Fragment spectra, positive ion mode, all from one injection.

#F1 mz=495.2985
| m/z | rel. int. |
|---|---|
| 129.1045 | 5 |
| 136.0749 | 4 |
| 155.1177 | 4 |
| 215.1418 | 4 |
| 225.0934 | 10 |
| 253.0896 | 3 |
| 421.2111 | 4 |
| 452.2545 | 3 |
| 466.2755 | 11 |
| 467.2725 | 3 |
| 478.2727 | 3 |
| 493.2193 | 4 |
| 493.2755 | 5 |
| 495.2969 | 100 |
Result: C28H39N4O4+; most likely C28H38N4O4 as [M+H]+. No structure assigned. A better scan would help confirm this. Retention 2.5 min.
Peaks: 495.2969 C28H39N4O4+ (precursor) | 478.2727 C28H36N3O4+ (NH3 lost) | 467.2725 C26H35N4O4+ (C2H4 lost) | 466.2755 C27H36N3O4+ (CH3N lost) | 452.2545 C26H34N3O4+ (C2H5N lost) | 421.2111 C25H29N2O4+ (C3H10N2 lost) | 225.0934 C15H13O2+ | 155.1177 C8H15N2O+ | 129.1045 C6H13N2O+

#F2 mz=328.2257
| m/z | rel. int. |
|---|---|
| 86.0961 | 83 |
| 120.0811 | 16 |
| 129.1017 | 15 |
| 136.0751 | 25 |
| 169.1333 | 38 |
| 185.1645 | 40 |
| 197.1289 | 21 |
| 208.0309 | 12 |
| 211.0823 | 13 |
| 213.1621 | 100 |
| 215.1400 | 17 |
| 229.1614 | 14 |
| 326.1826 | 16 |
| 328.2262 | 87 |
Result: C16H30N3O4+; most likely C16H29N3O4 as [M+H]+. No structure assigned. Retention 2.5 min.
Peaks: 328.2262 C16H30N3O4+ (precursor) | 215.1400 C10H19N2O3+ (C6H11NO lost) | 213.1621 C11H21N2O2+ (C5H9NO2 lost) | 197.1289 C10H17N2O2+ (C6H13NO2 lost) | 185.1645 C10H21N2O+ (C6H9NO3 lost) | 169.1333 C9H17N2O+ (C7H13NO3 lost) | 136.0751 C8H10NO+ (C8H20N2O3 lost) | 129.1017 C6H13N2O+ (C10H17NO3 lost) | 120.0811 C8H10N+ | 86.0961 C5H12N+

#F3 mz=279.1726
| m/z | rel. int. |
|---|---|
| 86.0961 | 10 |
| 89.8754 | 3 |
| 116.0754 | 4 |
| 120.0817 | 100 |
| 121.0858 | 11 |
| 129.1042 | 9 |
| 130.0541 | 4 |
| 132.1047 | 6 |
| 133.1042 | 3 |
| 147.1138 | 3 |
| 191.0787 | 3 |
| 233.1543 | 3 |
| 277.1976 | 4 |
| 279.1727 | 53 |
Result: Tentatively H-Phe-Leu-OH, CC(C)CC(NC(=O)C(N)Cc1ccccc1)C(=O)O or a related isomer (C15H22N2O3, [M+H]+). Likely class: Carboxylic acids and derivatives. Retention 2.5 min.
Peaks: 279.1727 C15H23N2O3+ (precursor) | 129.1042 C6H13N2O+ (C9H10O2 lost) | 120.0817 C8H10N+ (C7H13NO3 lost) | 86.0961 C5H12N+ (C10H11NO3 lost)

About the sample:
Source: Mus musculus
Acquired on: maXis
Preparation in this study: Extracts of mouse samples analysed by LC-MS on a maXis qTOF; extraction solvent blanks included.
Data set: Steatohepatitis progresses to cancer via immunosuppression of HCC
